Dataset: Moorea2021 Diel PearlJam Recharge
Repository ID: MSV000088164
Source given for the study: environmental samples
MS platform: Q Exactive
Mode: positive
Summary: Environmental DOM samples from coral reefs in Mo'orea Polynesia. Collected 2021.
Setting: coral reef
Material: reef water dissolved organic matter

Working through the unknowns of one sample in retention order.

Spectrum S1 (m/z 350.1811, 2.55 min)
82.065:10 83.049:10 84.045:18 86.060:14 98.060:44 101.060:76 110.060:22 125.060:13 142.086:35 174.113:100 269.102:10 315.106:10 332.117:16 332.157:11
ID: Best ion formula, uncertain: C15H28NO8+. This ion alone may not settle the call.
Annotated peaks: m/z 269.102 C13H17O6+ (C2H11NO2 lost); m/z 174.113 C8H16NO3+; m/z 142.086 C7H12NO2+; m/z 125.060 C7H9O2+; m/z 110.060 C6H8NO+; m/z 101.060 C5H9O2+; m/z 98.060 C5H8NO+; m/z 86.060 C4H8NO+; m/z 84.045 C4H6NO+; m/z 83.049 C5H7O+; m/z 82.065 C5H8N+

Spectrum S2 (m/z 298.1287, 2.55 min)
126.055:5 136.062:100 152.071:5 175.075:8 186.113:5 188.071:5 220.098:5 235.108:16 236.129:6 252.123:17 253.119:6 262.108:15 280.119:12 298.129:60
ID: Likely formula C14H19NO6 ([M+H]+, ion C14H20NO6+).

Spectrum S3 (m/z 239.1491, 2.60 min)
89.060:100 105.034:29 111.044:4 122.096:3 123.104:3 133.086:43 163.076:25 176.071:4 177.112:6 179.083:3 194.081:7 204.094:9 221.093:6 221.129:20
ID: [M+H]+ of C10H22O6, probably pentaethylene glycol, OCCOCCOCCOCCOCCO.
Structure candidates for C10H22O6 [M+H]+, most likely first: pentaethylene glycol, OCCOCCOCCOCCOCCO: 82%; something else: 18%
Annotated peaks: m/z 177.112 C8H17O4+ from *CCOCCOCCOCCO; m/z 133.086 C6H13O3+ from *CCOCCOCCO; m/z 105.034 C7H5O+; m/z 89.060 C4H9O2+ from *CCOCCO

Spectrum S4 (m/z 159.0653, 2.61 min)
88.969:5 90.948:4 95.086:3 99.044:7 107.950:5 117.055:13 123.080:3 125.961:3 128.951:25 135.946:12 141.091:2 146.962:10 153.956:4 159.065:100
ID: Likely inorganic or metal-containing ion.

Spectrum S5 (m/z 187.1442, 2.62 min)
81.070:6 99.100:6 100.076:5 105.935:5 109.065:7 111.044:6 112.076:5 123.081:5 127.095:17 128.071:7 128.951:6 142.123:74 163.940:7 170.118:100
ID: [M+H]+ of C9H18N2O2; best candidate, uncertain: N'-propylhexanediamide, CCCNC(=O)CCCCC(N)=O.
Structure candidates for C9H18N2O2 [M+H]+, most likely first: N'-propylhexanediamide, CCCNC(=O)CCCCC(N)=O: 54%; something else: 46%
Annotated peaks: m/z 170.118 C9H16NO2+ (NH3 lost); m/z 142.123 C8H16NO+ (CH3NO lost); m/z 128.071 C6H10NO2+ (C3H9N lost); m/z 123.081 C8H11O+ (CH8N2O lost); m/z 112.076 C6H10NO+ (C3H9NO lost); m/z 109.065 C7H9O+ (C2H10N2O lost); m/z 100.076 C5H10NO+ (C4H9NO lost); m/z 81.070 C6H9+

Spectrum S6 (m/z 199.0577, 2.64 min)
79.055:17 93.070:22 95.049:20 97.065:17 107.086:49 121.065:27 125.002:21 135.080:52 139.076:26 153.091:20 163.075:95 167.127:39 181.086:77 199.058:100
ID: Composition C7H12NaO5+; not identified further. This ion alone may not settle the call. Some main peaks are unassigned, so the spectrum may be mixed.

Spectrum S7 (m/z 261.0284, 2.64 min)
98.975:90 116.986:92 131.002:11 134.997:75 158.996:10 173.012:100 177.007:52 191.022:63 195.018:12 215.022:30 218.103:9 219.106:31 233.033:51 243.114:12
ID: Reads as calcium adduct ion (CaC8H13O7+).

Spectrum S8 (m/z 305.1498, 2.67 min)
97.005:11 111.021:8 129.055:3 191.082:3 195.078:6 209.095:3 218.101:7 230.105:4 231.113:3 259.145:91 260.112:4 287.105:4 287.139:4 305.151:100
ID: Best ion formula, uncertain: C16H21N2O4+. This scan alone may not settle the call.
Annotated peaks: m/z 305.151 C16H21N2O4+ (precursor); m/z 287.139 C16H19N2O3+ (H2O lost); m/z 259.145 C15H19N2O2+ (CH2O2 lost)
